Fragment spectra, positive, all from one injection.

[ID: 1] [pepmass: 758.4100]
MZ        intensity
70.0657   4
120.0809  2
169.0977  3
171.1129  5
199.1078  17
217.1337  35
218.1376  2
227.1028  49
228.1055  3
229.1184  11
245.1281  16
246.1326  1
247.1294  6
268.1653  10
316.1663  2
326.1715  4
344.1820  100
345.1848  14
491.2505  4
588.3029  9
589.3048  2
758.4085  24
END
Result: Likely formula C37H55N7O10 ([M+H]+, ion C37H56N7O10+). Class: Carboxylic acids and derivatives. Confidence 0.87. RT 338 s.
Candidates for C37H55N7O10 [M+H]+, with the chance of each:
CC(NC(=O)C(N)C(C)C)C(=O)N1CCCC1C(=O)NC(Cc1ccccc1)C(=O)N1CCCC1C(=O)NC(CCC(=O)O)C(=O)NC(C(=O)O)C(C)C (in silico): 0.22
not listed: 0.78
Peaks:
70.0657 C4H8N+
171.1129 C8H15N2O2+
199.1078 C9H15N2O3+
217.1337 C13H17N2O+
227.1028 C10H15N2O4+
229.1184 C10H17N2O4+
245.1281 C14H17N2O2+
268.1653 C13H22N3O3+
588.3029 C29H42N5O8+
758.4085 C37H56N7O10+ precursor

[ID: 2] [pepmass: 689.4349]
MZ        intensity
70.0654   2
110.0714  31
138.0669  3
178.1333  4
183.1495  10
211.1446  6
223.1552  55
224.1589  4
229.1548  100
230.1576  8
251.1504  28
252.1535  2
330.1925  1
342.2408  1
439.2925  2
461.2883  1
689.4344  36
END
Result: Tentatively CC(C)CC(NC(=O)C1CCCN1C(=O)C(CC(C)C)NC(=O)C1CCCN1C(=O)C(CC(C)C)NC(=O)C(N)Cc1cnc[nH]1)C(=O)O or a related isomer (C34H56N8O7, [M+H]+). Confidence 0.51. RT 351 s.
Candidates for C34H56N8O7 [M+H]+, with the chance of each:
CC(C)CC(NC(=O)C1CCCN1C(=O)C(CC(C)C)NC(=O)C1CCCN1C(=O)C(CC(C)C)NC(=O)C(N)Cc1cnc[nH]1)C(=O)O: 0.31
CC(C)CC(N)C(=O)NC(Cc1cnc[nH]1)C(=O)NC(CC(C)C)C(=O)N1CCCC1C(=O)NC(CC(C)C)C(=O)N1CCCC1C(=O)O: 0.04
not listed: 0.65
Peaks:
110.0714 C5H8N3+
178.1333 C10H16N3+
183.1495 C10H19N2O+
211.1446 C11H19N2O2+
229.1548 C11H21N2O3+
251.1504 C12H19N4O2+
689.4344 C34H57N8O7+ precursor

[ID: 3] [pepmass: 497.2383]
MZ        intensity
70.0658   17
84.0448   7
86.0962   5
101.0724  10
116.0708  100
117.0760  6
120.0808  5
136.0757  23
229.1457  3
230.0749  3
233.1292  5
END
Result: Fragments with one fitting formula: 136.0757 C8H10NO+, 120.0808 C8H10N+, 116.0708 C5H10NO2+, 84.0448 C4H6NO+, 70.0658 C4H8N+. Possible markers: 136.0757 (tyrosine immonium), 70.0658 (proline immonium). No confident formula. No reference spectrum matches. RT 342 s.

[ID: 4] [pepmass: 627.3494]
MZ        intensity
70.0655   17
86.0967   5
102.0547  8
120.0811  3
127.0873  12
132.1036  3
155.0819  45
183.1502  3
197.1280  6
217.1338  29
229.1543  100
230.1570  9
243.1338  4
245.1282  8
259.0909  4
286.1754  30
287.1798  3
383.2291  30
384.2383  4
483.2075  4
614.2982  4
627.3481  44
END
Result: Tentatively Isoleucine, L-prolyl-phenylalanyl-prolylglycyl-prolyl-, CCC(C)C(NC(=O)C1CCCN1C(=O)CNC(=O)C1CCCN1C(=O)C(Cc1ccccc1)NC(=O)C1CCCN1)C(=O)O or a related isomer (C32H46N6O7, [M+H]+). Class: Polypeptides. Confidence 0.69. RT 330 s.
Candidates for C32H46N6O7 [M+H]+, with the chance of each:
Isoleucine, L-prolyl-phenylalanyl-prolylglycyl-prolyl-, CCC(C)C(NC(=O)C1CCCN1C(=O)CNC(=O)C1CCCN1C(=O)C(Cc1ccccc1)NC(=O)C1CCCN1)C(=O)O: 0.69
CC(C)CC(NC(=O)C1CCCN1C(=O)CNC(=O)C1CCCN1C(=O)C(Cc1ccccc1)NC(=O)C1CCCN1)C(=O)O (in silico): 0.03
not listed: 0.28
Peaks:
70.0655 C4H8N+
86.0967 C5H12N+
102.0547 C4H8NO2+
127.0873 C6H11N2O+
155.0819 C7H11N2O2+
197.1280 C10H17N2O2+
217.1338 C13H17N2O+
229.1543 C11H21N2O3+
243.1338 C11H19N2O4+
245.1282 C14H17N2O2+
286.1754 C13H24N3O4+
383.2291 C18H31N4O5+
627.3481 C32H47N6O7+ precursor

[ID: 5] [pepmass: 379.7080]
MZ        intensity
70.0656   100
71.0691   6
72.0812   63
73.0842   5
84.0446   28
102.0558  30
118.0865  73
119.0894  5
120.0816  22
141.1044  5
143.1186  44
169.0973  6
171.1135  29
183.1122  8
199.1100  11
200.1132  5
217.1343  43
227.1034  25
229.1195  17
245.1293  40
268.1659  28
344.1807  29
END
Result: Fragments with one fitting formula: 169.0973 C8H13N2O2+, 143.1186 C7H15N2O+, 120.0816 C8H10N+, 118.0865 C5H12NO2+, 84.0446 C4H6NO+, 72.0812 C4H10N+, 70.0656 C4H8N+. Possible markers: 120.0816 (phenylalanine immonium), 84.0446 (glutamate or glutamine fragment), 70.0656 (proline immonium). No confident formula. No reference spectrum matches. RT 338 s.

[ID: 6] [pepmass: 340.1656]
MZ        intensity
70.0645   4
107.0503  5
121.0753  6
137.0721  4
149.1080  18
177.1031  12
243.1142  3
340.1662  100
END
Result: Fragments with one fitting formula: 149.1080 C9H13N2+, 70.0645 C4H8N+. Possible markers: 70.0645 (proline immonium). No confident formula. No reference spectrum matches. RT 342 s.

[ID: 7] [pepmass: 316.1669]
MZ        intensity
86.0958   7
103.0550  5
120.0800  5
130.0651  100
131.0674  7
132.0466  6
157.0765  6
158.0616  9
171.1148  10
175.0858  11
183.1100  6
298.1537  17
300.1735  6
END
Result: Likely formula C17H21N3O3 ([M+H]+, ion C17H22N3O3+). Confidence 0.75. RT 343 s.
Peaks:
86.0958 C5H12N+
103.0550 C8H7+
120.0800 C8H10N+
130.0651 C9H8N+
157.0765 C10H9N2+
175.0858 C10H11N2O+

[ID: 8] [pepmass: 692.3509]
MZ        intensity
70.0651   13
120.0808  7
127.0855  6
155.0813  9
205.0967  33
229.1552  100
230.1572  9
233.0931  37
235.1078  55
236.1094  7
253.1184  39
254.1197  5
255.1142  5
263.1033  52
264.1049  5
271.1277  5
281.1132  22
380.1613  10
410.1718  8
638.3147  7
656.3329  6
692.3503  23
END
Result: Fragments with one fitting formula: 120.0808 C8H10N+, 70.0651 C4H8N+. No confident formula. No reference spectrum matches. RT 339 s.

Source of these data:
Acquired on: ESI-qQTOF Impact II
Sample: method: positive mode UPLC-MS/MS; extract: ethyl acetate crude extract; medium: TSB; run type: medium control
Dataset: Streptomyces sp. BRA-346 CultureMediaVariation
Tags: Marine Bacteria, Epoxyketone peptides, Proteasome inhibitors, Lipopeptides, Metabolomics, NP3_MS_Workflow
